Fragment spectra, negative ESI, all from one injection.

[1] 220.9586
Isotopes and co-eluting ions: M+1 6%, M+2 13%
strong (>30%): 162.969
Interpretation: Ion formula probably C8H5Cl2O3-. The selected precursor is its M+2 isotope peak. Retention time: 47.2 min. Collision energy 35.

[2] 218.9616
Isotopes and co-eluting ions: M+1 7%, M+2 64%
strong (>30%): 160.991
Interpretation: Ion formula probably C8H5Cl2O3-. A better scan would help confirm this. Much of the strong signal is not assigned to this ion. Retention time: 47.2 min. Collision energy 35.

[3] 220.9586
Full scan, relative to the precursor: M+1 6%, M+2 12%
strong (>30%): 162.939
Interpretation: Ion formula probably C8H5Cl2O3-. The selected precursor is its M+2 isotope peak. Retention time: 47.1 min. Collision energy 35.

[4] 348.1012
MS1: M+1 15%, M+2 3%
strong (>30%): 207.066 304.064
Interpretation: Tentatively Ampicillin, CC1(C)SC2C(NC(=O)C(N)c3ccccc3)C(=O)N2C1C(=O)O or a related isomer (C16H19N3O4S, [M-H]-). A better scan would help confirm this. Retention time: 47.2 min. Collision energy 35.
Structure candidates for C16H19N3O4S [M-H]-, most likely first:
  Ampicillin, CC1(C)SC2C(NC(=O)C(N)c3ccccc3)C(=O)N2C1C(=O)O: 0.68
  Penicillin T, CC1(C)SC2C(NC(=O)Cc3ccc(N)cc3)C(=O)N2C1C(=O)O: 0.03
  none of these: 0.29

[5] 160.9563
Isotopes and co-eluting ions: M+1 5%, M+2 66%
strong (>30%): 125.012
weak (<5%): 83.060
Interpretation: Ion formula probably C6H3Cl2O-. A better scan would help confirm this. Much of the strong signal is not assigned to this ion. Retention time: 47.3 min. Collision energy 35.

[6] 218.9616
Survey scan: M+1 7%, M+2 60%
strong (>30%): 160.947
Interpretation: Ion formula probably C8H5Cl2O3-. Much of the strong signal is not assigned to this ion. Retention time: 47.2 min. Collision energy 35.

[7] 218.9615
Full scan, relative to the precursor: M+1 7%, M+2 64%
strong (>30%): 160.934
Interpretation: Composition C8H5Cl2O3-; not identified further. A better scan would help confirm this. Much of the strong signal is not assigned to this ion. Retention time: 47.4 min. Collision energy 35.

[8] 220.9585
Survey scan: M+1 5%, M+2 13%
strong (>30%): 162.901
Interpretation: Composition C8H5Cl2O3-; not identified further. The selected precursor is its M+2 isotope peak. Retention time: 47.4 min. Collision energy 35.

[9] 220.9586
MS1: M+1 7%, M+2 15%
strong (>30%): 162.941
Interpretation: Ion formula probably C8H5Cl2O3-. The selected precursor is its M+2 isotope peak. Retention time: 47.2 min. Collision energy 35.

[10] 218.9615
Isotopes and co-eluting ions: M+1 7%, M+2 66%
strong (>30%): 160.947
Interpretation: Ion formula probably C8H5Cl2O3-. A better scan would help confirm this. Much of the strong signal is not assigned to this ion. Retention time: 47.4 min. Collision energy 35.

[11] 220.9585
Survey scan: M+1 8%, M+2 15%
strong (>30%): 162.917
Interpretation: Ion formula probably C8H5Cl2O3-. The selected precursor is its M+2 isotope peak. Retention time: 47.4 min. Collision energy 35.

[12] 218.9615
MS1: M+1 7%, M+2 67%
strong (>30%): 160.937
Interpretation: Ion formula probably C8H5Cl2O3-. Much of the strong signal is not assigned to this ion. Retention time: 47.3 min. Collision energy 35.

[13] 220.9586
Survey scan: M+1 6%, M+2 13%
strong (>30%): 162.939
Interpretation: Composition C8H5Cl2O3-; not identified further. The selected precursor is its M+2 isotope peak. Retention time: 47.3 min. Collision energy 35.

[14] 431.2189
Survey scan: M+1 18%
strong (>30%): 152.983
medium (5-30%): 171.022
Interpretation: Ion formula probably C21H36O7P-. A better scan would help confirm this. Retention time: 47.2 min. Collision energy 35.

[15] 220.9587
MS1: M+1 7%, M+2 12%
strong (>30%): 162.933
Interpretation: Composition C8H5Cl2O3-; not identified further. The selected precursor is its M+2 isotope peak. Retention time: 47.3 min. Collision energy 35.

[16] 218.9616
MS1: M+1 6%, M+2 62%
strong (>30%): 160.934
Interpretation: Ion formula probably C8H5Cl2O3-. Much of the strong signal is not assigned to this ion. Retention time: 47.3 min. Collision energy 35.

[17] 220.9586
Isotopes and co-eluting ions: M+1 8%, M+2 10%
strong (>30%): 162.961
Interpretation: Composition C8H5Cl2O3-; not identified further. The selected precursor is its M+2 isotope peak. Retention time: 47.4 min. Collision energy 35.

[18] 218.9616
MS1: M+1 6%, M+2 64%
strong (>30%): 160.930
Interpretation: Composition C8H5Cl2O3-; not identified further. A better scan would help confirm this. Much of the strong signal is not assigned to this ion. Retention time: 47.3 min. Collision energy 35.

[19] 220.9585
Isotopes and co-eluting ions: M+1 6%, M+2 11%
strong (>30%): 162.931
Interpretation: Composition C8H5Cl2O3-; not identified further. The selected precursor is its M+2 isotope peak. Retention time: 47.1 min. Collision energy 35.

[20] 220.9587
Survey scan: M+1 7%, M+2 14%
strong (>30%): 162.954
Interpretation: Composition C8H5Cl2O3-; not identified further. The selected precursor is its M+2 isotope peak. Retention time: 47.2 min. Collision energy 35.

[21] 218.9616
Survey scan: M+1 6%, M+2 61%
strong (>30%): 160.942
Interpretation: Ion formula probably C8H5Cl2O3-. A better scan would help confirm this. Much of the strong signal is not assigned to this ion. Retention time: 47.2 min. Collision energy 35.

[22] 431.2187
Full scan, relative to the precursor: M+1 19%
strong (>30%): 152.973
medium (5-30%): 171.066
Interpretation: Ion formula probably C21H36O7P-. A better scan would help confirm this. Much of the strong signal is not assigned to this ion. Retention time: 47.1 min. Collision energy 35.

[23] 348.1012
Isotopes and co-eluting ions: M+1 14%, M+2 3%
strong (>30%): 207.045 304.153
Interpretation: Tentatively Ampicillin, CC1(C)SC2C(NC(=O)C(N)c3ccccc3)C(=O)N2C1C(=O)O or a related isomer (C16H19N3O4S, [M-H]-). A better scan would help confirm this. Retention time: 47.1 min. Collision energy 35.
Structure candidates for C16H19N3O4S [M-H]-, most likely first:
  Ampicillin, CC1(C)SC2C(NC(=O)C(N)c3ccccc3)C(=O)N2C1C(=O)O: 0.68
  Penicillin T, CC1(C)SC2C(NC(=O)Cc3ccc(N)cc3)C(=O)N2C1C(=O)O: 0.03
  none of these: 0.29

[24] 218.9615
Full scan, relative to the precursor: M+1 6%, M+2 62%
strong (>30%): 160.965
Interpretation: Ion formula probably C8H5Cl2O3-. Much of the strong signal is not assigned to this ion. Retention time: 47.5 min. Collision energy 35.

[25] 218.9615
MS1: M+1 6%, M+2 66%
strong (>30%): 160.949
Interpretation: Ion formula probably C8H5Cl2O3-. Much of the strong signal is not assigned to this ion. Retention time: 47.1 min. Collision energy 35.

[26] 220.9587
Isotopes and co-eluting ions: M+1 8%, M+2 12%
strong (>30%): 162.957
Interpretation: Composition C8H5Cl2O3-; not identified further. The selected precursor is its M+2 isotope peak. Retention time: 47.3 min. Collision energy 35.

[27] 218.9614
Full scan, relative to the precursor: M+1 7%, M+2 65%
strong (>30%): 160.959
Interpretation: Composition C8H5Cl2O3-; not identified further. A better scan would help confirm this. Much of the strong signal is not assigned to this ion. Retention time: 47.4 min. Collision energy 35.

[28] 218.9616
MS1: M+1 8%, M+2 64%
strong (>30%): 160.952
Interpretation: Ion formula probably C8H5Cl2O3-. Much of the strong signal is not assigned to this ion. Retention time: 47.2 min. Collision energy 35.

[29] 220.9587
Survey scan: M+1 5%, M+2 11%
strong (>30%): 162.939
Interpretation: Composition C8H5Cl2O3-; not identified further. The selected precursor is its M+2 isotope peak. Retention time: 47.4 min. Collision energy 35.

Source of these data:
Listed for the study as a whole: Jatropha curcas, blank sample
Acquired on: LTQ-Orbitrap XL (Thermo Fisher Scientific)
This injection: tissue: fruit; organism: Jatropha curcas; dev stage: stage 2; isolate: KDRI2022_SE15_JC0002
Study: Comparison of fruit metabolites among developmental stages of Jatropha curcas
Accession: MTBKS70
